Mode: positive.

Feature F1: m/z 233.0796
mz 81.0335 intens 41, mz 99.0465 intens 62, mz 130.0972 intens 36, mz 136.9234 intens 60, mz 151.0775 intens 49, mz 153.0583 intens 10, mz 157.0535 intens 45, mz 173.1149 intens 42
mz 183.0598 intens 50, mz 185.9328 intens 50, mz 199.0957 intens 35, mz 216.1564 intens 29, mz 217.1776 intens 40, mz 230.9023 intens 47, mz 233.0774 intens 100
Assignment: Fragments with one fitting formula: 130.0972 C5H12N3O+, 81.0335 C5H5O+. No formula scored well. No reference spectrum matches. tR 0.9 min.

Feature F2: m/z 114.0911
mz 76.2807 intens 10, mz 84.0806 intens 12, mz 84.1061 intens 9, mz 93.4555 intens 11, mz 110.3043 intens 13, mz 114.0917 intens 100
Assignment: Ion formula C6H12NO+; adduct and structure open. This scan alone may not settle the call. tR 0.8 min.

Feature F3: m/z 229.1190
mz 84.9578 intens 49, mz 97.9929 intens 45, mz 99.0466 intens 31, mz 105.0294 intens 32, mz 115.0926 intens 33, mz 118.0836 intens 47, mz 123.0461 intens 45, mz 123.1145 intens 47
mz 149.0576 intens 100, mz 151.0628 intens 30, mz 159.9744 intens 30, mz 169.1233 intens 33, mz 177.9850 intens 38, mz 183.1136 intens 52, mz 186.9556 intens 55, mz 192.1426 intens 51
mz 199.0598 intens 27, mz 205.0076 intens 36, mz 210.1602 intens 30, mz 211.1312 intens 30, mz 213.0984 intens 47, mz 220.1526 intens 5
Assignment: Ion formula probably C10H17N2O4+. This scan alone may not settle the call. Much of the strong signal is not assigned to this ion. tR 1.8 min.

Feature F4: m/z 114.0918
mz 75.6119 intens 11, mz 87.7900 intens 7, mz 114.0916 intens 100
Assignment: Ion formula C6H12NO+; adduct and structure open. This scan alone may not settle the call. tR 1.9 min.

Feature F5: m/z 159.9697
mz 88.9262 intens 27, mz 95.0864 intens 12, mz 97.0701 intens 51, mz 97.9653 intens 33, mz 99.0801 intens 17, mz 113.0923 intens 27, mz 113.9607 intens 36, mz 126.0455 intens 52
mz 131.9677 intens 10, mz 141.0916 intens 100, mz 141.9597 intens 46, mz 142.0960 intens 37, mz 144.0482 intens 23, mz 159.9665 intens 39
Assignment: Ion formula probably C4H2NO4S+. The call may need more than this one scan. Much of the strong signal is not assigned to this ion. tR 1.9 min.

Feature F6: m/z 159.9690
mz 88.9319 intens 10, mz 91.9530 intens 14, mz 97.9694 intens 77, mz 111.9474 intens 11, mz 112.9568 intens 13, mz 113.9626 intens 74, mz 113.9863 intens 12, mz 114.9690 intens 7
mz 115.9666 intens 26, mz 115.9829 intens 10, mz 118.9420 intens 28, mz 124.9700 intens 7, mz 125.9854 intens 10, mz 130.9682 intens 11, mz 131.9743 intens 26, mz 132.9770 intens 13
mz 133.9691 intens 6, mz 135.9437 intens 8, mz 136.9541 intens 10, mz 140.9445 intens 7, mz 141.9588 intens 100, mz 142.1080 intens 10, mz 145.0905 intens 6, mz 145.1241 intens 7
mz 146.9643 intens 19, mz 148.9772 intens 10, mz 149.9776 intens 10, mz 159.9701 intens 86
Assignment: Reads as inorganic or metal-containing ion. Confidence 0.80. tR 0.8 min.

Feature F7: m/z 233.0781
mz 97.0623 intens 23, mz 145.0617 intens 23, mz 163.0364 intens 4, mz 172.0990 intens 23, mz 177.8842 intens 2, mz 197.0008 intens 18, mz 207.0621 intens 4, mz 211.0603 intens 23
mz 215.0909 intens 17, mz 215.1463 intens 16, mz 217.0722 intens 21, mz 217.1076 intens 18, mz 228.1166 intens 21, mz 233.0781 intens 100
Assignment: Ion formula probably C11H14NaO4+. This ion alone may not settle the call. tR 1.5 min.

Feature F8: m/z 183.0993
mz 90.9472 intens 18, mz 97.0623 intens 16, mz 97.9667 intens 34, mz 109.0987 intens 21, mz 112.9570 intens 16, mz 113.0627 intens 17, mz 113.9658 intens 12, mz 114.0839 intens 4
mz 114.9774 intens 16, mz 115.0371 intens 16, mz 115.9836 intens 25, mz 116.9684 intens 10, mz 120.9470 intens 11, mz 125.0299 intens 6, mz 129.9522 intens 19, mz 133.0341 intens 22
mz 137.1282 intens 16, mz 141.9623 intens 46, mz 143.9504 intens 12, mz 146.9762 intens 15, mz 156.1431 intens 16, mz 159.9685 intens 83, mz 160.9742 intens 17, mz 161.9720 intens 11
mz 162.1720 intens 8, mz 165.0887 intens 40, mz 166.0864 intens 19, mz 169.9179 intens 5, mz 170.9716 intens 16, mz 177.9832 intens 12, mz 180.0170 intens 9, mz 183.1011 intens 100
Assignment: Losses from the precursor: H2O to 165.0887, C5H8 to 115.0371, C2H2O3 to 109.0987. No formula scored well. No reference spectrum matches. tR 1.3 min.

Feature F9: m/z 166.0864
mz 84.9580 intens 7, mz 91.0517 intens 18, mz 103.0512 intens 9, mz 103.0815 intens 12, mz 120.0810 intens 100 C8H10N+ (CH2O2 lost), mz 120.1047 intens 11, mz 121.0795 intens 20, mz 122.9911 intens 9
mz 131.0515 intens 14, mz 148.9909 intens 10, mz 149.0589 intens 13 C9H9O2+ (NH3 lost), mz 166.0882 intens 40 precursor
Assignment: Likely formula C9H11NO2 ([M+H]+, ion C9H12NO2+). This scan alone may not settle the call. Confidence 0.92. tR 0.8 min.

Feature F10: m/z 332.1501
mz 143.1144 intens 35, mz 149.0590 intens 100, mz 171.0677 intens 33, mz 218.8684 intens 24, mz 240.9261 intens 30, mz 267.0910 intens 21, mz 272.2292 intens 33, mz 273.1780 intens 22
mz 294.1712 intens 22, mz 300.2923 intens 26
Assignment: Ion formula probably C18H22NO5+. tR 1.6 min.

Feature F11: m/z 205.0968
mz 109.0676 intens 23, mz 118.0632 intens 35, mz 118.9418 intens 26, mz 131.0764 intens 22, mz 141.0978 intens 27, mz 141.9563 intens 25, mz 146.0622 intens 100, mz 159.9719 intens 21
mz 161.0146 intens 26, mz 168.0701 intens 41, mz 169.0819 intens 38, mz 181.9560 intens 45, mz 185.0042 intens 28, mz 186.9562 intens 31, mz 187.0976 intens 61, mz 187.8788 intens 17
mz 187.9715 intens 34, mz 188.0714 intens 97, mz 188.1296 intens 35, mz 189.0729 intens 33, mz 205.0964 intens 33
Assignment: Ion formula C11H13N2O2+; adduct and structure open. This scan alone may not settle the call. Much of the strong signal is not assigned to this ion. tR 1.6 min.

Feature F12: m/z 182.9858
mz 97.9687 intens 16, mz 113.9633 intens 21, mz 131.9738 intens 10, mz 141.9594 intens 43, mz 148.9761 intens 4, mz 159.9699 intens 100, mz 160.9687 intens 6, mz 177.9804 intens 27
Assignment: Reads as inorganic or metal-containing ion. Confidence 0.80. tR 0.8 min.

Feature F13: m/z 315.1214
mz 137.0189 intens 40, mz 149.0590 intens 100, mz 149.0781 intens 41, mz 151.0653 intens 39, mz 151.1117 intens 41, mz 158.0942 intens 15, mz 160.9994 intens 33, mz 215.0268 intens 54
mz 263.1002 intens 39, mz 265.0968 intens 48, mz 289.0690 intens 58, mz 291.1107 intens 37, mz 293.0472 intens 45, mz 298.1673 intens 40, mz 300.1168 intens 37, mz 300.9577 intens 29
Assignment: Ion formula probably C18H19O5+. This scan alone may not settle the call. Much of the strong signal is not assigned to this ion. tR 1.0 min.

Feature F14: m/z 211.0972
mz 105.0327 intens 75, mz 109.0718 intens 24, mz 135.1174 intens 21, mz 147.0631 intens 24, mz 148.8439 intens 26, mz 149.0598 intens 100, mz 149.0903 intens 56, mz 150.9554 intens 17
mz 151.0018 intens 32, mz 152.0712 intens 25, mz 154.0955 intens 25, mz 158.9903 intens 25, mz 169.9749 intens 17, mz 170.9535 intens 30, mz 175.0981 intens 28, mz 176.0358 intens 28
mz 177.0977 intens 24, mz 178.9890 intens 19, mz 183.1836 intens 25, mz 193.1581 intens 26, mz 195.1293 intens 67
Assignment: Ion formula probably C11H15O4+. This scan alone may not settle the call. Much of the strong signal is not assigned to this ion. tR 1.7 min.

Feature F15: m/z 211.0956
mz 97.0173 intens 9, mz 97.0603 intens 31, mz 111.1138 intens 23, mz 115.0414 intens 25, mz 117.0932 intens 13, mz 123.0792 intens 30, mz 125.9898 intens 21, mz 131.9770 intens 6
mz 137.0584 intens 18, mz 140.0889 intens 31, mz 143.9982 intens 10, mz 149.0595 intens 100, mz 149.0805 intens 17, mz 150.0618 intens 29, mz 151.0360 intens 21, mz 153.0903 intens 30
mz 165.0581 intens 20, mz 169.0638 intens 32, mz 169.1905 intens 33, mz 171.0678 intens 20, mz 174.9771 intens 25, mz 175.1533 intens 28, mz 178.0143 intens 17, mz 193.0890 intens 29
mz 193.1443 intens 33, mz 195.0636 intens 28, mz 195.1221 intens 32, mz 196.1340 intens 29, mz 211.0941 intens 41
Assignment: Ion formula probably C11H15O4+. This scan alone may not settle the call. Much of the strong signal is not assigned to this ion. tR 0.9 min.

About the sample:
Organism or sample type: Homo sapiens
MS platform: maXis
Study design: Skin swabs from a single volunteer were collected at psoriasis lesions and at nearby healthy skin to compare skin metabolites. The design is a pilot observational comparison of lesional versus healthy skin, with blanks and empty swabs.
This injection: material: skin swab; method: C18 reverse phase, ESI positive, maXis; clinical group: healthy; extract: ethanol-water (1:1)
Study: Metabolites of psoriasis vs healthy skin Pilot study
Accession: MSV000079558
